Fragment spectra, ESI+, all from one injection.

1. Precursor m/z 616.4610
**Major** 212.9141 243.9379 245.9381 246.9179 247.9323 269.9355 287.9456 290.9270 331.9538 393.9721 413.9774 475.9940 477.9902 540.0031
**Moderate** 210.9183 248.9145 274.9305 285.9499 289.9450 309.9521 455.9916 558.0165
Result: Tentative composition C30H66NO11+. This scan alone may not settle the call. Much of the strong signal is not assigned to this ion. Elutes at 4.9 min.

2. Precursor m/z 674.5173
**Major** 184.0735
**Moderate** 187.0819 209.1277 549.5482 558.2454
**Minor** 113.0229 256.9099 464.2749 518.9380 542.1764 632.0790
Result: Tentative formulas, best first: C37H73NO7P+ 0.08. Elutes at 5.2 min.

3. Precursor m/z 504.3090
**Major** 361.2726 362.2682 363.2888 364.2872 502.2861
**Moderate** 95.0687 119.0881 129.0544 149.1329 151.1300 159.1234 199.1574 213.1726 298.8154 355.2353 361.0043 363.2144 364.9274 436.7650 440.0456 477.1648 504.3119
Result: Tentative composition C25H47NO7P+. Class: Glycerophospholipids. Elutes at 5.3 min.
Peak assignments: 504.3119 C25H47NO7P+ precursor; 364.2872 C22H38NO3+ (loss of C3H9O4P); 363.2888 C23H39O3+ (loss of C2H8NO4P); 362.2682 C22H36NO3+ (loss of C3H11O4P); 361.2726 C23H37O3+ (loss of C2H10NO4P); 149.1329 C11H17+; 129.0544 C6H9O3+

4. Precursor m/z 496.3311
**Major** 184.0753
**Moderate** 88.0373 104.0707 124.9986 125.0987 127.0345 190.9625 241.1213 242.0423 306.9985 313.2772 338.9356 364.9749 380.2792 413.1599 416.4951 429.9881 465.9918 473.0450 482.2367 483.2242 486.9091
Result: Fragments with one fitting formula: 104.0707 C4H10NO2+. Elutes at 5.3 min.

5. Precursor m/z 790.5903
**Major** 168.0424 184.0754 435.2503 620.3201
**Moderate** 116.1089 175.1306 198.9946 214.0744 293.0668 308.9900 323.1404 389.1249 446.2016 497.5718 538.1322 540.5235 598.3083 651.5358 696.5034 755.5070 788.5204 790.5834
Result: Tentative composition C43H85NO9P+. This ion alone may not settle the call. Elutes at 5.7 min.

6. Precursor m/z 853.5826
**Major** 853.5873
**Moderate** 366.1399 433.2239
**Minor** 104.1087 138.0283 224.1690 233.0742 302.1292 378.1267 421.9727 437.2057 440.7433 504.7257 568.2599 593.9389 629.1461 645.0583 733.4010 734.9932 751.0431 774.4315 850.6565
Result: Tentative composition C42H86NaO15+. This ion alone may not settle the call. Elutes at 5.9 min.

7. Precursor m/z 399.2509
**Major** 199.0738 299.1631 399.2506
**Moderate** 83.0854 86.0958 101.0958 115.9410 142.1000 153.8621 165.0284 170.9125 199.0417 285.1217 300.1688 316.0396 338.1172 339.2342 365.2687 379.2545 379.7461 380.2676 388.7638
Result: [M+H]+ of C18H39O7P; best candidate, uncertain: Tri(butoxyethyl)phosphate, CCCCOCCOP(=O)(OCCOCCCC)OCCOCCCC. Class: Organic phosphoric acids and derivatives. Elutes at 6.0 min.
Candidates for C18H39O7P [M+H]+, with the chance of each: Tri(butoxyethyl)phosphate, CCCCOCCOP(=O)(OCCOCCCC)OCCOCCCC (70%); tris[1-(2-methylpropoxy)ethyl] phosphate, CC(C)COC(C)OP(=O)(OC(C)OCC(C)C)OC(C)OCC(C)C (4%); something else (26%)
Peak assignments: 399.2506 C18H40O7P+ precursor; 299.1631 C12H28O6P+ (loss of C6H12O); 199.0738 C6H16O5P+; 101.0958 C6H13O+; 83.0854 C6H11+

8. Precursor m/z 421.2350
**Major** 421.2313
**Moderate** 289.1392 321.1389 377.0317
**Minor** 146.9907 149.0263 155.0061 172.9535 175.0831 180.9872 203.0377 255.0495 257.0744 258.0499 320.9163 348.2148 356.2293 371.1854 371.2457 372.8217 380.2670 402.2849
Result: Composition C18H39NaO7P+; not identified further. This scan alone may not settle the call. Elutes at 6.0 min.

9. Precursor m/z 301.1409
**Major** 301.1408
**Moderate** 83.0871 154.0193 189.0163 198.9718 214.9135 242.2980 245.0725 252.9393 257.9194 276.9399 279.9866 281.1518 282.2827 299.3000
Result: Tentative composition C16H22NaO4+. This scan alone may not settle the call. Elutes at 6.1 min.

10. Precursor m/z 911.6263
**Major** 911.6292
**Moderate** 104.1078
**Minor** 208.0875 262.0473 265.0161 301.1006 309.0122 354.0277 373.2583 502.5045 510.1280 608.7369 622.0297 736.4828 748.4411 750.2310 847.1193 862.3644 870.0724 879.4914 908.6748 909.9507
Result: Tentative composition C45H92NaO16+. This ion alone may not settle the call. Elutes at 6.2 min.

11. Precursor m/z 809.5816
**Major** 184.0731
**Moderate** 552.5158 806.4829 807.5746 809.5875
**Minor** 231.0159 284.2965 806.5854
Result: Tentative composition C45H82N2O8P+. Elutes at 6.2 min.
Peak assignments: 809.5875 C45H82N2O8P+ precursor; 552.5158 C38H66NO+; 284.2965 C18H38NO+; 231.0159 C7H8N2O5P+; 184.0731 C5H15NO4P+

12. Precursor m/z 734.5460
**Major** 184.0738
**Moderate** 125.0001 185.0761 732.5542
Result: Tentative composition C43H77NO6P+. Elutes at 6.2 min.
Peak assignments: 184.0738 C5H15NO4P+; 125.0001 C2H6O4P+

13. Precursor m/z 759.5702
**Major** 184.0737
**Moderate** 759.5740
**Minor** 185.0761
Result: Probably PC 34:2, C42H80NO8P, as [M+H]+. What was isolated is the M+1 isotope of that ion. Elutes at 6.3 min.

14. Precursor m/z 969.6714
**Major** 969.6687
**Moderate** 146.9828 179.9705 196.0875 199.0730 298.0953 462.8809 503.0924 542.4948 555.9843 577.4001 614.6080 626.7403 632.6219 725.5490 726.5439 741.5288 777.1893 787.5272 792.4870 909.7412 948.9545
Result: Composition C48H98NaO17+; not identified further. This ion alone may not settle the call. Elutes at 6.4 min.

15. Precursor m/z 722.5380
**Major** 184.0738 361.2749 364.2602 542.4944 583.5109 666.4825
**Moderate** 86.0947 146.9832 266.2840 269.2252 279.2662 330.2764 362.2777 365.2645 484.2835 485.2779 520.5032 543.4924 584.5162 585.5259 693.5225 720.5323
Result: Unknown. Elutes at 6.5 min.

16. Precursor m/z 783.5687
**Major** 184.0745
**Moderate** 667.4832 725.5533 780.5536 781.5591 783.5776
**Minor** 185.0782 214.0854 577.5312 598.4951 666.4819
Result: Tentatively the lipid SM 38:5;O4 (C43H79N2O8P, [M+H]+). Elutes at 6.5 min.
Peak assignments: 725.5533 C42H78O7P+ (loss of CH2N2O)

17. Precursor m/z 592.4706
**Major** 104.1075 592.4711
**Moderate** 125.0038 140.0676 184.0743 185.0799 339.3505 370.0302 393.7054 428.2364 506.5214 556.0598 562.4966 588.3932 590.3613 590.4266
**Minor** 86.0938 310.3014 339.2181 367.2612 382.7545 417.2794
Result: Probably LPC O-24:1, C32H66NO6P, as [M+H]+. Elutes at 6.6 min.

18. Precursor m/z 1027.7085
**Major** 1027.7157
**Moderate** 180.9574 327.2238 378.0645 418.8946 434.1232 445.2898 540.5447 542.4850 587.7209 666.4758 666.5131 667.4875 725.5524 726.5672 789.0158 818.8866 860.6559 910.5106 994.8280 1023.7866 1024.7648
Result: Tentative composition C51H104NaO18+. This ion alone may not settle the call. Elutes at 6.7 min.

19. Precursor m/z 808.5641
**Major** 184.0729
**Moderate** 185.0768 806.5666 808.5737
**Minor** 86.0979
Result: Ion C42H83NO11P+, likely [M+H]+ of C42H82NO11P; structure open. This scan alone may not settle the call. Elutes at 6.7 min.
Peak assignments: 808.5737 C42H83NO11P+ precursor; 184.0729 C5H15NO4P+

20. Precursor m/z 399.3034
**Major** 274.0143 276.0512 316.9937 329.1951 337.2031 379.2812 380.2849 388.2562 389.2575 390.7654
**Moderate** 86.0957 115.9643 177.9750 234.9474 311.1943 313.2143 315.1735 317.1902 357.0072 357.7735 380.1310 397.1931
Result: Fragments with one fitting formula: 86.0957 C5H12N+. Elutes at 6.7 min.

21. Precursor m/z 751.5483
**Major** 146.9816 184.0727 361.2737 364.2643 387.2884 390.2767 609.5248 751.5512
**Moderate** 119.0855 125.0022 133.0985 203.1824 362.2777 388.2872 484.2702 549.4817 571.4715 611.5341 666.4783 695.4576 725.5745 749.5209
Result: Composition C43H77NO7P+; not identified further. Class: Glycerophospholipids. What was isolated is the M+1 isotope of that ion. Elutes at 6.8 min.

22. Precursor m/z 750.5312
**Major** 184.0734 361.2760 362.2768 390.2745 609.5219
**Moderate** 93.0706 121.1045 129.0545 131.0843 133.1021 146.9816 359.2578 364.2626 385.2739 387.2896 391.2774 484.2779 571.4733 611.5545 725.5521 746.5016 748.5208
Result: Fragments with one fitting formula: 133.1021 C10H13+, 93.0706 C7H9+. Elutes at 6.9 min.

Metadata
Instrument: impact
Run type: blank
Method: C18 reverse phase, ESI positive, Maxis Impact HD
Dataset: Malawi Legume Study
Tags: Stool, metabolomics
